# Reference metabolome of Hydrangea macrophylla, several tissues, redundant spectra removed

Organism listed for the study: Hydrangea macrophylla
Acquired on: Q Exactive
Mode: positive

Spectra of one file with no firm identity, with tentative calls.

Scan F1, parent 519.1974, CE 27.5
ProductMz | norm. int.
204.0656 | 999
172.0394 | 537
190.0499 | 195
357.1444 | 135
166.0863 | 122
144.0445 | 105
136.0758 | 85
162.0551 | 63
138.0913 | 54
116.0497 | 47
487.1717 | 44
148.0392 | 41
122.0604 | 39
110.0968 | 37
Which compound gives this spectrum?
Mass differences fit C6H10O5 to 357.1444. Ranked ion formulas (unconfirmed): C25H31N2O10+ (score 0.55, explains 100%). If C25H31N2O10+: peaks explained: 487.1717 C24H27N2O9+, 357.1444 C19H21N2O5+, 204.0656 C11H10NO3+, 190.0499 C10H8NO3+, 172.0394 C10H6NO2+, 166.0863 C9H12NO2+, 162.0551 C9H8NO2+, 148.0392 C8H6NO2+, 144.0445 C9H6NO+, 138.0913 C8H12NO+, 136.0758 C8H10NO+, 116.0497 C8H6N+.

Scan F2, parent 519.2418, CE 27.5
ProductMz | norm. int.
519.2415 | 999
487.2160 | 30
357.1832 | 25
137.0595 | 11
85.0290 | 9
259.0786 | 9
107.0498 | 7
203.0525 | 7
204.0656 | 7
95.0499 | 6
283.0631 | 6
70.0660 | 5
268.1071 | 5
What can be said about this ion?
Mass differences fit CH4O to 487.2160. Small ions: 107.0498 C7H7O+, 95.0499 C6H7O+, 85.0290 C4H5O2+.

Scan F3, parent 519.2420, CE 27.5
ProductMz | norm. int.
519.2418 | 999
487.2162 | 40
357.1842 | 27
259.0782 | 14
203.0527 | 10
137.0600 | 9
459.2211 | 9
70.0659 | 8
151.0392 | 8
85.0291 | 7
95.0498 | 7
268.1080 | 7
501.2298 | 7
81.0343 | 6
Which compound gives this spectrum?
Mass differences fit CH4O to 487.2162, C2H4O2 to 459.2211. Small ions: 137.0600 C8H9O2+, 95.0498 C6H7O+, 85.0291 C4H5O2+. Ranked ion formulas (unconfirmed): C29H35N4O3S+ (score 0.25, explains 82%).

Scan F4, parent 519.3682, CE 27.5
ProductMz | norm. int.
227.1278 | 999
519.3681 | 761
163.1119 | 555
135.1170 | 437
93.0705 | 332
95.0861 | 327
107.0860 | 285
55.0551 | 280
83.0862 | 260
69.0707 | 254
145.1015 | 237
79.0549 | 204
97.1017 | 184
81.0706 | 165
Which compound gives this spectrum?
Best ion formula, uncertain: C31H51O6+. Confidence 0.77.
Peaks: 55.0551 C4H7+; 69.0707 C5H9+; 79.0549 C6H7+; 81.0706 C6H9+; 83.0862 C6H11+; 93.0705 C7H9+; 95.0861 C7H11+; 97.1017 C7H13+; 107.0860 C8H11+; 135.1170 C10H15+; 145.1015 C11H13+; 163.1119 C11H15O+; 227.1278 C12H19O4+; 519.3681 C31H51O6+ precursor

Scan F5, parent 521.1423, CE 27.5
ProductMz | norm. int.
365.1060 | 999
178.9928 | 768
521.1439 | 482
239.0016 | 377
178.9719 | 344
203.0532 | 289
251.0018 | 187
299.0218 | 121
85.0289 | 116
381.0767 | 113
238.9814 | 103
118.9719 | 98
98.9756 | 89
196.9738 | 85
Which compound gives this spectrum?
Small ions: 85.0289 C4H5O2+.

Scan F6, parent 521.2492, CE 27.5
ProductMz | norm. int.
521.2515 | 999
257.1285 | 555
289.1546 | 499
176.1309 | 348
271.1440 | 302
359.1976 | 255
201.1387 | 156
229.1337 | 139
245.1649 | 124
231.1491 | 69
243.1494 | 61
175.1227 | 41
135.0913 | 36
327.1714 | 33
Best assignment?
Mass differences fit C6H10O5 to 359.1976. Ranked ion formulas (unconfirmed): C26H37N2O9+ (score 0.61, explains 94%). If C26H37N2O9+: assigned ions: 359.1976 C20H27N2O4+, 327.1714 C19H23N2O3+, 289.1546 C16H21N2O3+, 271.1440 C16H19N2O2+, 257.1285 C15H17N2O2+, 245.1649 C15H21N2O+, 243.1494 C15H19N2O+, 231.1491 C14H19N2O+, 229.1337 C14H17N2O+, 201.1387 C13H17N2+, 175.1227 C11H15N2+, 135.0913 C8H11N2+.

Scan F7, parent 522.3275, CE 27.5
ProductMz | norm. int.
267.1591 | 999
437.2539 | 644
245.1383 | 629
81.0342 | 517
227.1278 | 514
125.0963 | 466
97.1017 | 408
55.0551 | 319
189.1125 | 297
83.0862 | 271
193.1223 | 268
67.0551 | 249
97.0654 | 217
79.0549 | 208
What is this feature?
Best ion formula, uncertain: C25H48NO10+. Confidence 0.59.
Peaks: 55.0551 C4H7+; 67.0551 C5H7+; 79.0549 C6H7+; 81.0342 C5H5O+; 83.0862 C6H11+; 97.0654 C6H9O+; 97.1017 C7H13+; 125.0963 C8H13O+; 189.1125 C9H17O4+; 193.1223 C12H17O2+; 227.1278 C12H19O4+; 245.1383 C12H21O5+; 267.1591 C15H23O4+; 437.2539 C24H37O7+ (loss of CH11NO3)

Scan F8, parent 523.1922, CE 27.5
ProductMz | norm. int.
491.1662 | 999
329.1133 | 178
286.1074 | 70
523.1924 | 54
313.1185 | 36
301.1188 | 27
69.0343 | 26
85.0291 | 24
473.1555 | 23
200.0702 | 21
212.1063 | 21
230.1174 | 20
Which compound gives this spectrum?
Mass differences fit CH4O to 491.1662. Ranked ion formulas (unconfirmed): C24H31N2O11+ (score 0.56, explains 79%). If C24H31N2O11+: fragments: 491.1662 C23H27N2O10+, 329.1133 C17H17N2O5+, 286.1074 C16H16NO4+.
